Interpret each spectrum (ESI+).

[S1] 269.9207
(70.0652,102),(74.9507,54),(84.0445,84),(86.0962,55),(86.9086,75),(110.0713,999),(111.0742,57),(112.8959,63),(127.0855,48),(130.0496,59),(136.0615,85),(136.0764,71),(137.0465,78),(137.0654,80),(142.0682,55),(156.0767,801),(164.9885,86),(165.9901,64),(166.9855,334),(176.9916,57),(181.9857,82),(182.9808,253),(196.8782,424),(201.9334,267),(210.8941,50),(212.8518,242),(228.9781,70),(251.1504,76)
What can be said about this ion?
No confident match or formula. Retention time: 0.2 min.

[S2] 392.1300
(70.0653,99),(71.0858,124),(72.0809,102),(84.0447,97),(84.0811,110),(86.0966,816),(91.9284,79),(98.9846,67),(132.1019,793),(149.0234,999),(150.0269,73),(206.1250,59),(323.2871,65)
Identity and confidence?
Formula candidates: C14H22N3O10+, score 0.81. If right, neutral C14H21N3O10, [M+H]+. Under C14H22N3O10+: fragments: 149.0234 C8H5O3+, 132.1019 C6H14NO2+, 86.0966 C5H12N+, 84.0811 C5H10N+, 84.0447 C4H6NO+, 72.0809 C4H10N+, 71.0858 C5H11+, 70.0653 C4H8N+. Retention time: 0.4 min.

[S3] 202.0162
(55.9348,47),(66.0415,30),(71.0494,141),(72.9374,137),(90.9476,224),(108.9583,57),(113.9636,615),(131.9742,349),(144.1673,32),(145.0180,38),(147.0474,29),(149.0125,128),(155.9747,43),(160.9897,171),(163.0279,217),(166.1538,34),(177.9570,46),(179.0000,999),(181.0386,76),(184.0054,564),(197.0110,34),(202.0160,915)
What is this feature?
Reads as iron adduct ion (FeC6H12NO3+). Retention time: 1.2 min.

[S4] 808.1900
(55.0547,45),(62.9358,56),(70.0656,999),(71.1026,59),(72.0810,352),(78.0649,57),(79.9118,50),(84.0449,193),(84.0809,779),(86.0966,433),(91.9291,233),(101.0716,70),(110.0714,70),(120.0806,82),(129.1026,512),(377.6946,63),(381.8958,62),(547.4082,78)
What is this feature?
Fragments with one fitting formula: 129.1026 C6H13N2O+, 120.0806 C8H10N+, 110.0714 C5H8N3+, 101.0716 C4H9N2O+, 86.0966 C5H12N+, 84.0809 C5H10N+, 84.0449 C4H6NO+, 72.0810 C4H10N+, 70.0656 C4H8N+. Retention time: 3.6 min.

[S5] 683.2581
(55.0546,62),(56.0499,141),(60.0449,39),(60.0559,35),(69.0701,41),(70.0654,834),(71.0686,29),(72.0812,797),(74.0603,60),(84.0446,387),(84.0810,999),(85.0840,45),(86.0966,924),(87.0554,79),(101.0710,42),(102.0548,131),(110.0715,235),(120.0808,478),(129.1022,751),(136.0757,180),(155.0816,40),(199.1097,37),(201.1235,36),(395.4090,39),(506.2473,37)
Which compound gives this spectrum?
Fragments with one fitting formula: 136.0757 C8H10NO+, 129.1022 C6H13N2O+, 120.0808 C8H10N+, 102.0548 C4H8NO2+, 87.0554 C3H7N2O+, 86.0966 C5H12N+, 84.0810 C5H10N+, 84.0446 C4H6NO+, 74.0603 C3H8NO+, 72.0812 C4H10N+, 70.0654 C4H8N+, 56.0499 C3H6N+, 55.0546 C4H7+. Retention time: 3.7 min.

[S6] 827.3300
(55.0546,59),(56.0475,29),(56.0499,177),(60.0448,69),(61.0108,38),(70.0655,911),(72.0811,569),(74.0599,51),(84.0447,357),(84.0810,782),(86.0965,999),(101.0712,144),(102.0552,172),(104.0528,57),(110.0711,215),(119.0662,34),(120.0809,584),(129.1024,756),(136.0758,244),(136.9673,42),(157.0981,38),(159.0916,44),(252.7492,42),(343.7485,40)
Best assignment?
Fragments with one fitting formula: 136.0758 C8H10NO+, 129.1024 C6H13N2O+, 120.0809 C8H10N+, 110.0711 C5H8N3+, 102.0552 C4H8NO2+, 101.0712 C4H9N2O+, 86.0965 C5H12N+, 84.0810 C5H10N+, 84.0447 C4H6NO+, 74.0599 C3H8NO+, 72.0811 C4H10N+, 70.0655 C4H8N+, 60.0448 C2H6NO+, 56.0499 C3H6N+, 55.0546 C4H7+. Retention time: 4.4 min.

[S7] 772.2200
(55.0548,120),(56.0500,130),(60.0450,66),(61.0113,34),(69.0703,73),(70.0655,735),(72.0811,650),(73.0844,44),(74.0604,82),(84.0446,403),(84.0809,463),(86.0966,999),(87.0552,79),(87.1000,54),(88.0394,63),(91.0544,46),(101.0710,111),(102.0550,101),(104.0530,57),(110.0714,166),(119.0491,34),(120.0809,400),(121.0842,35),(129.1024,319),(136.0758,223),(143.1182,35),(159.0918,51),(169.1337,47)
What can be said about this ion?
Fragments with one fitting formula: 159.0918 C10H11N2+, 136.0758 C8H10NO+, 129.1024 C6H13N2O+, 120.0809 C8H10N+, 110.0714 C5H8N3+, 102.0550 C4H8NO2+, 101.0710 C4H9N2O+, 88.0394 C3H6NO2+, 87.0552 C3H7N2O+, 86.0966 C5H12N+, 84.0809 C5H10N+, 84.0446 C4H6NO+, 74.0604 C3H8NO+, 72.0811 C4H10N+, 70.0655 C4H8N+, 69.0703 C5H9+, 60.0450 C2H6NO+, 56.0500 C3H6N+, 55.0548 C4H7+. Retention time: 4.7 min.

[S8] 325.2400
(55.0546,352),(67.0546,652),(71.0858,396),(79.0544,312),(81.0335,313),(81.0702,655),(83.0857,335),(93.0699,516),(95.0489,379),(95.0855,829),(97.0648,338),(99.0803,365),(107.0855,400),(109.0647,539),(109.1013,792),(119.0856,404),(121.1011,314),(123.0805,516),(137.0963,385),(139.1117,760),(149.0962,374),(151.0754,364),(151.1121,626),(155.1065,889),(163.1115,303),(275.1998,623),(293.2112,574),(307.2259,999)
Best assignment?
Fragments with one fitting formula: 123.0805 C8H11O+, 121.1011 C9H13+, 119.0856 C9H11+, 109.1013 C8H13+, 109.0647 C7H9O+, 107.0855 C8H11+, 99.0803 C6H11O+, 97.0648 C6H9O+, 95.0855 C7H11+, 93.0699 C7H9+, 83.0857 C6H11+, 81.0702 C6H9+, 81.0335 C5H5O+, 79.0544 C6H7+, 71.0858 C5H11+, 67.0546 C5H7+, 55.0546 C4H7+. Retention time: 4.9 min.

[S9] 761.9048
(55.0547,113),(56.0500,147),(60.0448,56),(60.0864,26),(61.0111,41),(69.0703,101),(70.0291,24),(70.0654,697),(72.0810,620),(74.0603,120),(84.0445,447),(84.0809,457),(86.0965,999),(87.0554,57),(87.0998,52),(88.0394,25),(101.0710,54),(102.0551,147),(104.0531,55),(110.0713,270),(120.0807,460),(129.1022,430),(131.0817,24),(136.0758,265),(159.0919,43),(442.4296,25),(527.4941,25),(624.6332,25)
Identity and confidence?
Fragments with one fitting formula: 136.0758 C8H10NO+, 129.1022 C6H13N2O+, 120.0807 C8H10N+, 110.0713 C5H8N3+, 102.0551 C4H8NO2+, 101.0710 C4H9N2O+, 87.0554 C3H7N2O+, 86.0965 C5H12N+, 84.0809 C5H10N+, 84.0445 C4H6NO+, 74.0603 C3H8NO+, 72.0810 C4H10N+, 70.0654 C4H8N+, 69.0703 C5H9+, 60.0448 C2H6NO+, 56.0500 C3H6N+, 55.0547 C4H7+. Retention time: 5.0 min.

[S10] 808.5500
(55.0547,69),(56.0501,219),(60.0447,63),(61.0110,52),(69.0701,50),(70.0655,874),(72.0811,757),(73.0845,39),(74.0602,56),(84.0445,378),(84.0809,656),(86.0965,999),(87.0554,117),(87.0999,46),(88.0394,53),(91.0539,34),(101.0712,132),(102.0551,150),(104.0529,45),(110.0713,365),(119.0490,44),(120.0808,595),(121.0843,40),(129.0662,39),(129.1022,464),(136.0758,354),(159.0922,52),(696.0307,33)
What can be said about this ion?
Fragments with one fitting formula: 159.0922 C10H11N2+, 136.0758 C8H10NO+, 129.1022 C6H13N2O+, 120.0808 C8H10N+, 110.0713 C5H8N3+, 102.0551 C4H8NO2+, 101.0712 C4H9N2O+, 88.0394 C3H6NO2+, 87.0554 C3H7N2O+, 86.0965 C5H12N+, 84.0809 C5H10N+, 84.0445 C4H6NO+, 74.0602 C3H8NO+, 72.0811 C4H10N+, 70.0655 C4H8N+, 60.0447 C2H6NO+, 56.0501 C3H6N+, 55.0547 C4H7+. Retention time: 5.1 min.

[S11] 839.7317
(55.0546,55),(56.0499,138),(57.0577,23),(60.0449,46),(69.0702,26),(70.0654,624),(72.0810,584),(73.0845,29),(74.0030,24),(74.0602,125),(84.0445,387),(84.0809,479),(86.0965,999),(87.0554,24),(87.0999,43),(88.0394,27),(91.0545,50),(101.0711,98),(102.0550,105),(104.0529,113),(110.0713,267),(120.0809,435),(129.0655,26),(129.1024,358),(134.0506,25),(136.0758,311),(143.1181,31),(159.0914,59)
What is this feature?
Fragments with one fitting formula: 159.0914 C10H11N2+, 136.0758 C8H10NO+, 129.1024 C6H13N2O+, 120.0809 C8H10N+, 110.0713 C5H8N3+, 102.0550 C4H8NO2+, 101.0711 C4H9N2O+, 91.0545 C7H7+, 86.0965 C5H12N+, 84.0809 C5H10N+, 84.0445 C4H6NO+, 74.0602 C3H8NO+, 72.0810 C4H10N+, 70.0654 C4H8N+, 56.0499 C3H6N+, 55.0546 C4H7+. Retention time: 5.3 min.

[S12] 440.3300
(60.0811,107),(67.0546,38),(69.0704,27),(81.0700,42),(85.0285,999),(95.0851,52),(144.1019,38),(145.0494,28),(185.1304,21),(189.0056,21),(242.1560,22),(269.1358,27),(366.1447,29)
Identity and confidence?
Fragments with one fitting formula: 95.0851 C7H11+, 85.0285 C4H5O2+, 60.0811 C3H10N+. Formula candidates: C24H46N3O2S+, score 0.17. Retention time: 5.6 min.

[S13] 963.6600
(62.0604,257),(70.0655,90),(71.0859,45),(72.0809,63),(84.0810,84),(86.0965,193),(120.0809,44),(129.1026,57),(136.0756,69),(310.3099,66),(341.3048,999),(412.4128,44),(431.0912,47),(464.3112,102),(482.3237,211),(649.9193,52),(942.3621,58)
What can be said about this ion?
Fragments with one fitting formula: 136.0756 C8H10NO+, 129.1026 C6H13N2O+, 86.0965 C5H12N+, 84.0810 C5H10N+, 72.0809 C4H10N+, 70.0655 C4H8N+, 62.0604 C2H8NO+. Retention time: 6.8 min.

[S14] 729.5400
(86.0966,49),(87.0441,55) [C4H7O2+],(89.0598,999) [C4H9O2+],(133.0860,530) [C6H13O3+],(177.1120,175) [C8H17O4+],(184.0734,59),(213.9533,40),(243.1419,37),(374.2565,68),(374.7614,67),(413.7656,40)
What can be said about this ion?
Likely formula C37H76O13 ([M+H]+, ion C37H77O13+). Class: Organooxygen compounds. Retention time: 7.2 min.
Possible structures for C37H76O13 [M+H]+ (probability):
- CCCCCCCCCCCCCOCCOCCOCCOCCOCCOCCOCCOCCOCCOCCOCCOCCO 0.23
- something else 0.77

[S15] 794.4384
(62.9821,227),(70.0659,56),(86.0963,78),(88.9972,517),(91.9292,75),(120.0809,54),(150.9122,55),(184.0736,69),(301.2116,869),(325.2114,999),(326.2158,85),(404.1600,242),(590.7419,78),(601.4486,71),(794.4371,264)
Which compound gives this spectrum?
Fragments with one fitting formula: 120.0809 C8H10N+, 86.0963 C5H12N+, 70.0659 C4H8N+. Retention time: 7.6 min.

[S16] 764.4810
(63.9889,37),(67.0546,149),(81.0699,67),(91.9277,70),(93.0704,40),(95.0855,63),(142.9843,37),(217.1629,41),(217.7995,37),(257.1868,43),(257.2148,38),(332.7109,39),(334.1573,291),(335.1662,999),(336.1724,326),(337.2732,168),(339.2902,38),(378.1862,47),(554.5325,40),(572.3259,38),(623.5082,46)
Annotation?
Fragments with one fitting formula: 95.0855 C7H11+, 81.0699 C6H9+, 67.0546 C5H7+. Retention time: 8.0 min.

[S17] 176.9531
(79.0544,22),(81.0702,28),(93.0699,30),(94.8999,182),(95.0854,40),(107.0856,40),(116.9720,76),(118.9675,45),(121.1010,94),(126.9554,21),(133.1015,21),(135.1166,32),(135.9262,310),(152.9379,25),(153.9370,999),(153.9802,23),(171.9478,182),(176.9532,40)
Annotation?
Reads as inorganic or metal-containing ion. Retention time: 8.4 min.

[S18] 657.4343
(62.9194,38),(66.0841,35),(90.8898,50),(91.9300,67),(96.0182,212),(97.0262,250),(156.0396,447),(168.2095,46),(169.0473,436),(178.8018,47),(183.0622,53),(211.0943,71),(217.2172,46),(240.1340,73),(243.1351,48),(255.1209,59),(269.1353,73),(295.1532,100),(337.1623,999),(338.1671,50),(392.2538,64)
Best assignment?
Formula candidates: C37H62NaO8+, score 0.14. Retention time: 8.7 min.

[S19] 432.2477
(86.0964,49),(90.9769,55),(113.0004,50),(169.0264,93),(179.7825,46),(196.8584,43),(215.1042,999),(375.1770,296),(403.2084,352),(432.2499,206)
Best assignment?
Formula candidates: C19H40NNaO6P+, score 0.21. Retention time: 9.0 min.

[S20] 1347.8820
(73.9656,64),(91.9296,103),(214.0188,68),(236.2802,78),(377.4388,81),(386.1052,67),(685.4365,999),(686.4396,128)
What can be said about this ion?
The ion is C84H126NaO8P2+. Another ion of the same compound would help confirm this. Some main peaks are unassigned, so the spectrum may be mixed. Retention time: 10.5 min.

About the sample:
Source: Mus musculus
MS platform: Q Exactive
This injection: material: ileum; method: reverse phase C18, positive ESI, Q Exactive; extract: methanol-water (1:1)
Title: ABX 3D Mouse Plates 1-16
Repository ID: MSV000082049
